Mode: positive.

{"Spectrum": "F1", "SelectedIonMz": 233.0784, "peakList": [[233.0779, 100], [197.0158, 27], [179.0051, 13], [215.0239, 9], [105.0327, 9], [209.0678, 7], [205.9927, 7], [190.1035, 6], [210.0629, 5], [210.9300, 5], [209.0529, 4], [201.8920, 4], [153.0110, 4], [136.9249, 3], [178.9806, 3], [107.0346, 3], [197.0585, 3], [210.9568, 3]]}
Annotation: Best ion formula, uncertain: C11H14NaO4+. This scan alone may not settle the call. Retention time: 31 s.

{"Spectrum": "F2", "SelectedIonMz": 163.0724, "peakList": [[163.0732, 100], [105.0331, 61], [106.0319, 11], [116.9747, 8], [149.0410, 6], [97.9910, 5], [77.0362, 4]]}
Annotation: Best ion formula, uncertain: C8H12NaO2+. This scan alone may not settle the call. Retention time: 40 s.

{"Spectrum": "F3", "SelectedIonMz": 343.1535, "peakList": [[163.0756, 100, "C10H11O2+"], [105.0330, 25, "C7H5O+"], [164.0772, 11], [136.9282, 5]]}
Annotation: [M+H]+ of C20H22O5; probably Di(propylene glycol) dibenzoate, CC(COCC(C)OC(=O)c1ccccc1)OC(=O)c1ccccc1 or a near isomer. This scan alone may not settle the call. Retention time: 43 s.
Possible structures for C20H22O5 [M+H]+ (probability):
  Di(propylene glycol) dibenzoate, CC(COCC(C)OC(=O)c1ccccc1)OC(=O)c1ccccc1: 0.40
  2-(2-benzoyloxypropoxy)propyl benzoate, CC(COC(=O)c1ccccc1)OCC(C)OC(=O)c1ccccc1: 0.09
  3-(3-benzoyloxypropoxy)propyl benzoate, O=C(OCCCOCCCOC(=O)c1ccccc1)c1ccccc1: 0.08
  2-(1-benzoyloxypropan-2-yloxy)propyl benzoate, CC(COC(=O)c1ccccc1)OC(C)COC(=O)c1ccccc1: 0.07
  not listed: 0.36

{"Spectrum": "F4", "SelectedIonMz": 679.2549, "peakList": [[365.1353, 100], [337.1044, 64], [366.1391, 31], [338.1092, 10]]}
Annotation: Ranked ion formulas (unconfirmed): C28H43N2O17+ 0.11. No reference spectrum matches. Retention time: 46 s.

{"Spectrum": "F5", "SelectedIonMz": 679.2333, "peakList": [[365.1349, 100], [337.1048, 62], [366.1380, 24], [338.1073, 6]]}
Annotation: Ranked ion formulas (unconfirmed): C22H49O19P2+ 0.14. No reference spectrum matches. Retention time: 48 s.

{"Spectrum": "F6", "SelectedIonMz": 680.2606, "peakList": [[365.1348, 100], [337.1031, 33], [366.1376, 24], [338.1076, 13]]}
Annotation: Ranked ion formulas (unconfirmed): C38H38N3O9+ 0.08. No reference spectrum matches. Retention time: 57 s.

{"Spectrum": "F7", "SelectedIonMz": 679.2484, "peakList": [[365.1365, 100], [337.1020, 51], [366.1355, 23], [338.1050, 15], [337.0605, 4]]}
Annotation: Best ion formula, uncertain: C35H35N8O5S+. This scan alone may not settle the call. Retention time: 67 s.
Possible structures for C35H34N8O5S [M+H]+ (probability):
  [C-]#[N+]C(=Cc1cc2c(s1)-c1ccc(N(C)CCOC(=O)NCc3ccc(COc4nc(N)nc5nc[nH]c45)cc3)cc1C2(C)C)C(=O)OC: 0.19
  COC(=O)C(C#N)=Cc1cc2c(s1)-c1ccc(N(C)CCOC(=O)NCc3ccc(COc4nc(N)nc5nc[nH]c45)cc3)cc1C2(C)C: 0.11
  not listed: 0.70

{"Spectrum": "F8", "SelectedIonMz": 150.0548, "peakList": [[105.0341, 100, "C7H5O+"], [106.0360, 14], [128.0187, 14], [84.9558, 12], [105.9636, 12], [130.9679, 12], [118.0301, 11], [131.9758, 11], [107.0370, 9]]}
Annotation: The ion is C8H8NO2+. This scan alone may not settle the call. Retention time: 67 s.

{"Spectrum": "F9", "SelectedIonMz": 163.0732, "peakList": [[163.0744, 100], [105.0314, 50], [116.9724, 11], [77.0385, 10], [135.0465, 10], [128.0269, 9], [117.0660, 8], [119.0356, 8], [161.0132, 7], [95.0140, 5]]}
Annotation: No formula scored well. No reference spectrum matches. Retention time: 105 s.

{"Spectrum": "F10", "SelectedIonMz": 343.1533, "peakList": [[163.0749, 100, "C10H11O2+"], [105.0321, 36], [164.0753, 20], [106.0390, 5]]}
Annotation: Tentatively Di(propylene glycol) dibenzoate, CC(COCC(C)OC(=O)c1ccccc1)OC(=O)c1ccccc1 or a related isomer (C20H22O5, [M+H]+). This scan alone may not settle the call. Retention time: 106 s.
Possible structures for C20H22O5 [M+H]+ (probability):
  Di(propylene glycol) dibenzoate, CC(COCC(C)OC(=O)c1ccccc1)OC(=O)c1ccccc1: 0.45
  2-(2-benzoyloxypropoxy)propyl benzoate, CC(COC(=O)c1ccccc1)OCC(C)OC(=O)c1ccccc1: 0.08
  3-(3-benzoyloxypropoxy)propyl benzoate, O=C(OCCCOCCCOC(=O)c1ccccc1)c1ccccc1: 0.07
  not listed: 0.40

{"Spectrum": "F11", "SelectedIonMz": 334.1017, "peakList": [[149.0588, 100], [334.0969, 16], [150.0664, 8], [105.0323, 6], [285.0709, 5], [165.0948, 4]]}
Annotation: Ranked ion formulas (unconfirmed): C16H17FN3O2S+ 0.28. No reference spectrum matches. Retention time: 112 s.

{"Spectrum": "F12", "SelectedIonMz": 315.1317, "peakList": [[149.0589, 100, "C9H9O2+"], [105.0316, 11, "C5H6NaO+"], [150.0630, 10]]}
Annotation: Best ion formula, uncertain: C15H20N2NaO4+. Another ion of the same compound would help confirm this. Retention time: 118 s.

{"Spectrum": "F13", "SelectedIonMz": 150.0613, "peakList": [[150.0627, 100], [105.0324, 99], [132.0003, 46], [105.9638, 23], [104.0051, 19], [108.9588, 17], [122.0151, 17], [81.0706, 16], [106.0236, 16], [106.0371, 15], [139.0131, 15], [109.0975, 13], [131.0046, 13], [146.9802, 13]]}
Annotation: No formula scored well. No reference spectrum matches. Retention time: 132 s.

{"Spectrum": "F14", "SelectedIonMz": 211.0956, "peakList": [[149.0593, 100, "C9H9O2+"], [105.0316, 42], [208.9910, 10], [161.0169, 9], [200.1054, 8], [189.0058, 7], [106.0367, 6], [150.0655, 6], [195.9874, 5]]}
Annotation: Tentatively 2-(2-Hydroxyethoxy)ethyl benzoate, O=C(OCCOCCO)c1ccccc1 (C11H14O4, [M+H]+). This scan alone may not settle the call. Retention time: 134 s.
Possible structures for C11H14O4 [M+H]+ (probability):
  2-(2-Hydroxyethoxy)ethyl benzoate, O=C(OCCOCCO)c1ccccc1: 0.68
  not listed: 0.32

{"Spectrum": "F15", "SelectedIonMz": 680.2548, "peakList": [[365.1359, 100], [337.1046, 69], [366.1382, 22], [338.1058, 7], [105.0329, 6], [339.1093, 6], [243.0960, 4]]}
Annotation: Ranked ion formulas (unconfirmed): C32H42NO15+ 0.42. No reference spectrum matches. Retention time: 152 s.

{"Spectrum": "F16", "SelectedIonMz": 343.1549, "peakList": [[163.0748, 100, "C10H11O2+"], [105.0332, 29, "C7H5O+"], [164.0764, 16]]}
Annotation: Tentatively Di(propylene glycol) dibenzoate, CC(COCC(C)OC(=O)c1ccccc1)OC(=O)c1ccccc1 or a related isomer (C20H22O5, [M+H]+). This scan alone may not settle the call. Retention time: 172 s.
Possible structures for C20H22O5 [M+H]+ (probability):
  Di(propylene glycol) dibenzoate, CC(COCC(C)OC(=O)c1ccccc1)OC(=O)c1ccccc1: 0.42
  2-(2-benzoyloxypropoxy)propyl benzoate, CC(COC(=O)c1ccccc1)OCC(C)OC(=O)c1ccccc1: 0.07
  3-(3-benzoyloxypropoxy)propyl benzoate, O=C(OCCCOCCCOC(=O)c1ccccc1)c1ccccc1: 0.06
  not listed: 0.45

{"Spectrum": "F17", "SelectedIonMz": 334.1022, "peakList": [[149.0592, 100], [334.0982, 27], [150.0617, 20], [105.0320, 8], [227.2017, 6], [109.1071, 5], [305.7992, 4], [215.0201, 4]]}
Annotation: Ranked ion formulas (unconfirmed): C16H17FN3O2S+ 0.33. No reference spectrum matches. Retention time: 180 s.

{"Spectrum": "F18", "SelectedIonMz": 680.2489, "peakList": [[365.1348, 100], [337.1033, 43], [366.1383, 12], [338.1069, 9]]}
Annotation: Best ion formula, uncertain: C35H35N8O5S+. The selected precursor is its M+1 isotope peak. Retention time: 181 s.

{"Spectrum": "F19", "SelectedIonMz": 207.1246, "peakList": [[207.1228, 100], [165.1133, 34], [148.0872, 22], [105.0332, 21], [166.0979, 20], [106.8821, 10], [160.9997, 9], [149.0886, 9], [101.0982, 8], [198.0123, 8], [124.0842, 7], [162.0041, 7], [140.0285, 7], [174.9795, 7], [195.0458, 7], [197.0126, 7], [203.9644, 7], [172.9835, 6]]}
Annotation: Best ion formula, uncertain: C10H15N4O+. This scan alone may not settle the call. Retention time: 183 s.

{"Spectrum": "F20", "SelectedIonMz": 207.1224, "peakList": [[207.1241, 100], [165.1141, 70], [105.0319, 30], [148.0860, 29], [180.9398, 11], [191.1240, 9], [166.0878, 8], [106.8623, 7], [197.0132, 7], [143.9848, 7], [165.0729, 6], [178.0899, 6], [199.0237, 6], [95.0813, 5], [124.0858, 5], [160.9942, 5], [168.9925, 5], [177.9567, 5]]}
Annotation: By mass alone: 148.0860 C8H10N3+, 124.0858 C6H10N3+. No formula scored well. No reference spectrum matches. Retention time: 184 s.

{"Spectrum": "F21", "SelectedIonMz": 343.1621, "peakList": [[163.0744, 100, "C10H11O2+"], [105.0324, 31, "C7H5O+"], [164.0802, 17]]}
Annotation: Best ion formula, uncertain: C17H24N2NaO4+. This scan alone may not settle the call. Retention time: 194 s.

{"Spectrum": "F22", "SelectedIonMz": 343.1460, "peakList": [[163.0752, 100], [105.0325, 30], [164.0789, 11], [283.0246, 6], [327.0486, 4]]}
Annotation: Ranked ion formulas (unconfirmed): C21H24ClO2+ 0.10. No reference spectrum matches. Retention time: 196 s.

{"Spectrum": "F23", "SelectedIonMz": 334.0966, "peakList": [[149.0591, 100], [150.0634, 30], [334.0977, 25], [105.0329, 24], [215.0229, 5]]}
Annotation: Best ion formula, uncertain: C22H12N3O+. Possibly formed in the source. Retention time: 196 s.

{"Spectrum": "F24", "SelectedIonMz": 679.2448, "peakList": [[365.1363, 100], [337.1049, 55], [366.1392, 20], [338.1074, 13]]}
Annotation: Best ion formula, uncertain: C35H35N8O5S+. This scan alone may not settle the call. Retention time: 197 s.
Possible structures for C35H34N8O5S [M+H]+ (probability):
  [C-]#[N+]C(=Cc1cc2c(s1)-c1ccc(N(C)CCOC(=O)NCc3ccc(COc4nc(N)nc5nc[nH]c45)cc3)cc1C2(C)C)C(=O)OC: 0.22
  COC(=O)C(C#N)=Cc1cc2c(s1)-c1ccc(N(C)CCOC(=O)NCc3ccc(COc4nc(N)nc5nc[nH]c45)cc3)cc1C2(C)C: 0.10
  not listed: 0.68

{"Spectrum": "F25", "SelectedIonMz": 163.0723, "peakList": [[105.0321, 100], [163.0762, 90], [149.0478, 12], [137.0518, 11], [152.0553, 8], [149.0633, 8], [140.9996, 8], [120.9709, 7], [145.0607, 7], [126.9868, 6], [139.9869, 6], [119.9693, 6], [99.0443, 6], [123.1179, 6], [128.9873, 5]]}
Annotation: Best ion formula, uncertain: C10H11O2+. Retention time: 205 s.

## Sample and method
Instrument: maXis
Study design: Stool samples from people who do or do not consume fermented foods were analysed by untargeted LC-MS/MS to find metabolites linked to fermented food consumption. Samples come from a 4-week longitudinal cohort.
Sample: run type: blank
Dataset: Danone fermentation study
Tags: fecal, fermentation, fermented foods
